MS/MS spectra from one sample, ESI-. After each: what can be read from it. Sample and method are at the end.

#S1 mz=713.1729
(151.003, 121);(241.014, 173);(243.030, 173) C13H7O5-;(255.030, 113);(270.017, 276);(271.025, 369);(299.020, 999);(300.026, 187);(503.083, 836) C23H19O13-;(504.090, 298)
Likely formula C34H34O17 ([M-H]-, ion C34H33O17-). CE 27.5.

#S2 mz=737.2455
(59.013, 163);(132.021, 216);(134.036, 223);(160.016, 786);(175.039, 946) C10H7O3-;(193.050, 229) C10H9O4-;(309.077, 297) C18H13O5-;(324.100, 176) C19H16O5-•;(337.093, 999) C16H17O8-;(339.124, 291) C20H19O5-
Likely formula C38H42O15 ([M-H]-, ion C38H41O15-). CE 27.5.
Possible structures for C38H42O15 [M-H]- (probability): 0.14 COCC(=O)C=Cc1cc(OC)c2c(c1)C(COC1OC(COC(=O)C=Cc3ccc(O)c(OC)c3)C(O)C(O)C1O)C(c1ccc(O)c(OC)c1)O2; 0.86 something else

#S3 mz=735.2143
(151.003, 153);(183.102, 347) C10H15O3-;(243.030, 97) C13H7O5-;(255.030, 224);(271.025, 460);(300.027, 698) C15H8O7-•;(301.035, 625) C15H9O7-;(301.129, 366) C14H21O7-;(433.077, 999) C20H17O11-;(434.080, 112)
Best ion formula, uncertain: C34H39O18-. CE 27.5.

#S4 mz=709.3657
(59.013, 232);(71.013, 173);(89.023, 155);(101.023, 118);(211.134, 76) C12H19O3-;(293.212, 128) C18H29O3-;(311.223, 999) C18H31O4-;(312.226, 86);(397.135, 247) C15H25O12-;(415.146, 250) C15H27O13-
Best ion formula, uncertain: C33H57O16-. CE 27.5.

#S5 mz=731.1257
(59.013, 46);(183.045, 84) C12H7O2-;(227.035, 97) C13H7O4-;(255.030, 471);(270.017, 53);(271.025, 77);(283.025, 999);(284.030, 107);(299.020, 91);(445.078, 176) C21H17O11-
Likely formula C36H28O17 ([M-H]-, ion C36H27O17-). CE 27.5.

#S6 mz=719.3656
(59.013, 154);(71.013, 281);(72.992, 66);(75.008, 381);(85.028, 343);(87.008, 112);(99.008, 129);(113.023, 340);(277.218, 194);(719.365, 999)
Likely formula C38H56O13 ([M-H]-, ion C38H55O13-). CE 27.5.

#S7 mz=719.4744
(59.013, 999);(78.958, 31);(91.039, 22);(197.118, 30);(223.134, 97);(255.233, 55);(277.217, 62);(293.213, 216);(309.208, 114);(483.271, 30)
Best ion formula, uncertain: C41H67O10-. CE 27.5.

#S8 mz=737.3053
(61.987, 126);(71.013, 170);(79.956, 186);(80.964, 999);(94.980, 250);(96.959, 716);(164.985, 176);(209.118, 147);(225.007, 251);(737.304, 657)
Best ion formula, uncertain: C33H53O16S-. CE 27.5.

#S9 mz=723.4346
(78.958, 98);(152.995, 87);(183.138, 747) C11H19O2-;(209.118, 199) C12H17O3-;(227.128, 80) C12H19O4-;(253.093, 79) C9H17O8-;(277.217, 999) C18H29O2-;(278.221, 105);(487.196, 121);(723.432, 688) C39H63O12- precursor
Best ion formula, uncertain: C39H63O12-. CE 27.5.

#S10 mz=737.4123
(59.013, 85);(61.987, 46);(71.013, 62);(179.107, 77);(197.118, 501) C11H17O3-;(277.218, 631) C18H29O2-;(278.221, 54);(300.027, 55);(315.051, 53) C16H11O7-;(737.412, 999) C39H61O13- precursor
Likely formula C39H62O13 ([M-H]-, ion C39H61O13-). CE 27.5.

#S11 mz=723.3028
(209.118, 906) C12H17O3-;(211.133, 412) C12H19O3-;(243.030, 202) C13H7O5-;(255.030, 278);(271.025, 999);(277.217, 437) C18H29O2-;(293.213, 249) C18H29O3-;(300.028, 957) C15H8O7-•;(301.035, 387) C15H9O7-;(723.302, 834) C39H47O13- precursor
Likely CCC=CCC=CCC=CCCCCCCCC(=O)OCC1OC(Oc2c(-c3ccc(O)c(O)c3)oc3cc(O)cc(O)c3c2=O)C(O)C(O)C1O or a close isomer (C39H48O13, [M-H]-). CE 27.5.
Possible structures for C39H48O13 [M-H]- (probability): 0.72 CCC=CCC=CCC=CCCCCCCCC(=O)OCC1OC(Oc2c(-c3ccc(O)c(O)c3)oc3cc(O)cc(O)c3c2=O)C(O)C(O)C1O; 0.28 something else

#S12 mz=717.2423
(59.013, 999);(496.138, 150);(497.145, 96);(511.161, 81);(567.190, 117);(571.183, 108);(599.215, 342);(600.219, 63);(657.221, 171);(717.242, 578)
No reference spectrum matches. No formula scored well. Losses from the precursor: C2H4O2 to 657.221, C6H10O4 to 571.183. CE 27.5.

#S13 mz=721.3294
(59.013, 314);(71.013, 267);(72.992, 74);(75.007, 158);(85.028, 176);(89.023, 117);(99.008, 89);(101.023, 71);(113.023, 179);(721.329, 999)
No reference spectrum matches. Formula candidates: C34H49N4O13- (score 0.13, explains 91%). CE 27.5.

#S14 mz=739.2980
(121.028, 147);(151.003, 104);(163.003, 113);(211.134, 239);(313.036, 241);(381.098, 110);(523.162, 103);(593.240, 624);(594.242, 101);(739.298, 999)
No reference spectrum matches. No formula scored well. Losses from the precursor: C6H10O4 to 593.240. CE 27.5.

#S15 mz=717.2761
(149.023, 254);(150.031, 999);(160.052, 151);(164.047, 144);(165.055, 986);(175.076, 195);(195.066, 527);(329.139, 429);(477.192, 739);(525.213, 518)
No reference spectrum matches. No formula scored well. Fragments with one fitting formula: 150.031 C6H4N3O2-. CE 27.5.

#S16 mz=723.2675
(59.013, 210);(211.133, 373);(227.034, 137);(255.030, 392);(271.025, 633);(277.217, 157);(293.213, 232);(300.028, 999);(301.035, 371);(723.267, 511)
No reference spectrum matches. Formula candidates: C39H39N4O10- (score 0.09, explains 97%). CE 27.5.

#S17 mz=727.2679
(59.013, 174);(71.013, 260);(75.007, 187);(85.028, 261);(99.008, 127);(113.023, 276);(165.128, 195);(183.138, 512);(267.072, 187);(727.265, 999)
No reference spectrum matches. Formula candidates: C31H43N4O16- (score 0.23, explains 96%). CE 27.5.

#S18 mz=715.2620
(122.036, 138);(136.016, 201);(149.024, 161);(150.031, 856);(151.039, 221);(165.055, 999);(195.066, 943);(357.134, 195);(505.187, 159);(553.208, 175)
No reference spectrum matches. Formula candidates: C37H39N4O11- (score 0.13, explains 93%). Losses from the precursor: C6H10O5 to 553.208. Fragments with one fitting formula: 150.031 C6H4N3O2-, 122.036 C5H4N3O-. CE 27.5.

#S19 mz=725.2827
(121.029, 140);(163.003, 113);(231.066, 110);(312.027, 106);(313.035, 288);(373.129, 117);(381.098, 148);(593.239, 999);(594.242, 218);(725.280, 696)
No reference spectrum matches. Formula candidates: C39H41N4O10- (score 0.12, explains 93%). CE 27.5.

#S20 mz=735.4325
(59.013, 63);(71.013, 51);(195.138, 169) C12H19O2-;(205.123, 102) C13H17O2-;(223.134, 999) C13H19O3-;(224.137, 59);(253.093, 147) C9H17O8-;(293.212, 779) C18H29O3-;(294.215, 66);(459.223, 88) C22H35O10-
Best ion formula, uncertain: C40H63O12-. CE 27.5.

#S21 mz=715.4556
(70.916, 72);(78.958, 247);(110.984, 231);(197.117, 227);(255.233, 999) C16H31O2-;(256.237, 80);(291.197, 308) C18H27O3-;(309.207, 621) C18H29O4-;(423.253, 86) C20H40O7P-;(715.455, 504) C38H68O10P- precursor
Tentatively the lipid PA 33:3 (C36H65O8P, [M+CH3COO]-). CE 27.5.

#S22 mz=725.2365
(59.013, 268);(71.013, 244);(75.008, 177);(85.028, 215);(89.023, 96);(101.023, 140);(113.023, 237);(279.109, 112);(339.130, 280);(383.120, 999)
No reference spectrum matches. Formula candidates: C27H41N4O19- (score 0.16, explains 94%). CE 27.5.

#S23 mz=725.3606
(59.013, 134);(71.013, 111);(85.028, 75);(89.023, 69);(171.102, 131) C9H15O3-;(211.134, 138) C12H19O3-;(229.144, 107) C12H21O4-;(327.218, 999) C18H31O5-;(328.221, 91);(415.146, 232) C15H27O13-
Best ion formula, uncertain: C33H57O17-. CE 27.5.

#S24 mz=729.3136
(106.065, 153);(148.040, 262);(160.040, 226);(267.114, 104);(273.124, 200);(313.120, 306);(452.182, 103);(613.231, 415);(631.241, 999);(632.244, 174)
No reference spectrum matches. Formula candidates: C39H45N4O10- (score 0.14, explains 86%). CE 27.5.

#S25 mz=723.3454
(59.013, 406);(71.013, 379);(89.023, 316);(101.023, 219);(171.102, 258) C9H15O3-;(209.118, 522) C12H17O3-;(307.191, 765) C18H27O4-;(325.202, 999) C18H29O5-;(397.135, 298) C15H25O12-;(415.146, 433) C15H27O13-
Best ion formula, uncertain: C33H55O17-. CE 27.5.

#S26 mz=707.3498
(59.013, 269);(71.013, 206);(89.023, 225);(101.023, 159);(111.081, 114);(197.118, 545) C11H17O3-;(291.197, 198) C18H27O3-;(309.207, 999) C18H29O4-;(397.135, 274) C15H25O12-;(415.146, 314) C15H27O13-
Best ion formula, uncertain: C33H55O16-. CE 27.5.

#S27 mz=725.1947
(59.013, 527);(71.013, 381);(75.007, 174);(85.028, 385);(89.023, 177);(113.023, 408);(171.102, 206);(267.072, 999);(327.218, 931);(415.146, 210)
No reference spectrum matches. Formula candidates: C33H33N4O15- (score 0.10, explains 100%). CE 27.5.

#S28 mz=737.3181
(61.987, 135);(197.118, 274) C11H17O3-;(243.030, 104) C13H7O5-;(271.025, 999);(277.218, 197) C18H29O2-;(299.020, 955);(300.027, 405) C15H8O7-•;(315.051, 647) C16H11O7-;(722.290, 114);(737.317, 687) C40H49O13- precursor
Best ion formula, uncertain: C40H49O13-. CE 27.5.

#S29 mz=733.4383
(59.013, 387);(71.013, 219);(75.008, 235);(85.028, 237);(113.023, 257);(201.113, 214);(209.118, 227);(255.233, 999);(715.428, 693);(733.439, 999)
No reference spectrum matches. Formula candidates: C38H61N4O10- (score 0.10, explains 89%). Losses from the precursor: H2O to 715.428. CE 27.5.

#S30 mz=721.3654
(59.013, 522);(71.013, 385);(89.023, 331);(101.023, 373);(209.118, 645) C12H17O3-;(211.133, 208) C12H19O3-;(263.202, 786) C17H27O2-;(293.213, 245) C18H29O3-;(397.135, 999) C15H25O12-;(415.146, 375) C15H27O13-
Best ion formula, uncertain: C34H57O16-. CE 27.5.

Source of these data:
Study organism: Albizia julibrissin
Mass spectrometer: Q Exactive
Title: Reference metabolome of Albizia julibrissin, several tissues, redundant spectra removed
